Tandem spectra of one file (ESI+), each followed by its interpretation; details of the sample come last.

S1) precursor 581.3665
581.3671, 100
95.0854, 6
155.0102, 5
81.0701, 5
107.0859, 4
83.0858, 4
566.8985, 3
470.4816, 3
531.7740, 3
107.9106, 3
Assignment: Likely formula C30H54O9 ([M+Na]+, ion C30H54NaO9+). This ion alone may not settle the call. Estimated probability 0.76. Eluted at 388 s.
Peak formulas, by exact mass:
- m/z 81.0701 C6H9+
- m/z 83.0858 C6H11+
- m/z 95.0854 C7H11+
- m/z 107.0859 C8H11+
- m/z 581.3671 precursor

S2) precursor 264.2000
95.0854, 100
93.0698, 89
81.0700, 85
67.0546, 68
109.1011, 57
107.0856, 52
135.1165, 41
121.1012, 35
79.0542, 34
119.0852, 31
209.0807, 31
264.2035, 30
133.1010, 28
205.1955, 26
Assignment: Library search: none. No formula scored well. Eluted at 336 s.

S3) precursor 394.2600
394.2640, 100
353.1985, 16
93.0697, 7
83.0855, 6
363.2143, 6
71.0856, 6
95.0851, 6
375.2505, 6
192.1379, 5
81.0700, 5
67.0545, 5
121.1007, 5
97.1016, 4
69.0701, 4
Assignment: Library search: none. No formula scored well. Low-mass fragments fit 121.1007 C9H13+, 97.1016 C7H13+, 95.0851 C7H11+, 93.0697 C7H9+, 83.0855 C6H11+, 81.0700 C6H9+, 71.0856 C5H11+, 69.0701 C5H9+, 67.0545 C5H7+. Eluted at 360 s.

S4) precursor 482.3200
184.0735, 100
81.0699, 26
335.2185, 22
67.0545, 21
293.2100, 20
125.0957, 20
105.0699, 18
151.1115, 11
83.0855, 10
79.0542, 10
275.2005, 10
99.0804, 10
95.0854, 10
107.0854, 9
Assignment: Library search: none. No formula scored well. Low-mass fragments fit 151.1115 C10H15O+, 125.0957 C8H13O+, 107.0854 C8H11+, 105.0699 C8H9+, 99.0804 C6H11O+, 95.0854 C7H11+, 83.0855 C6H11+, 81.0699 C6H9+, 79.0542 C6H7+, 67.0545 C5H7+. Eluted at 352 s.

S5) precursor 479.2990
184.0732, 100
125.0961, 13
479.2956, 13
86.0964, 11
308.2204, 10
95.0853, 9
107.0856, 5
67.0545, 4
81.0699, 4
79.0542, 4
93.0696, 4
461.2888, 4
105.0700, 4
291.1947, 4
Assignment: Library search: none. Tentative formulas, best first: C26H40N4NaO3+ 0.14. Low-mass fragments fit 125.0961 C8H13O+, 95.0853 C7H11+, 86.0964 C5H12N+. Eluted at 331 s.

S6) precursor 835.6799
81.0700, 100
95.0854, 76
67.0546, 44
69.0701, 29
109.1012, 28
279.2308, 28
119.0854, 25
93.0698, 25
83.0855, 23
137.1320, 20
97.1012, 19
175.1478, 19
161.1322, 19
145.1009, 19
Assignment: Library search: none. No formula scored well. Low-mass fragments fit 161.1322 C12H17+, 145.1009 C11H13+, 137.1320 C10H17+, 119.0854 C9H11+, 109.1012 C8H13+, 97.1012 C7H13+, 95.0854 C7H11+, 93.0698 C7H9+, 83.0855 C6H11+, 81.0700 C6H9+, 69.0701 C5H9+, 67.0546 C5H7+. Eluted at 382 s.

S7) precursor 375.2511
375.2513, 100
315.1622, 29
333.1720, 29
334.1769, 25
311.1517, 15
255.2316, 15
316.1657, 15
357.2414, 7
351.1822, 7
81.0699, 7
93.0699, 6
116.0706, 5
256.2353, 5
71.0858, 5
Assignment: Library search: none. No formula scored well. Precursor loses H2O to 357.2414. Low-mass fragments fit 116.0706 C5H10NO2+, 93.0699 C7H9+, 81.0699 C6H9+, 71.0858 C5H11+. Eluted at 361 s.

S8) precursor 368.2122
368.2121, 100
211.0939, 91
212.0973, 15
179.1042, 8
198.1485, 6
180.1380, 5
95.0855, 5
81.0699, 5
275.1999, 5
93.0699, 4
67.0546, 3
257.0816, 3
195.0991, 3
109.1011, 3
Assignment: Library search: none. No formula scored well. Low-mass fragments fit 95.0855 C7H11+, 81.0699 C6H9+. Eluted at 333 s.

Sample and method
Source given for the study: C57BL/6N
Acquired on: Q Exactive
Run details: extract: methanol-water (1:1); method: C18 reverse phase, positive mode, Q Exactive; material: control food; time: pre sleep deprivation; latitude and longitude as deposited: 42.06 N, 87.67 W
Study: ONR Primary - Stool
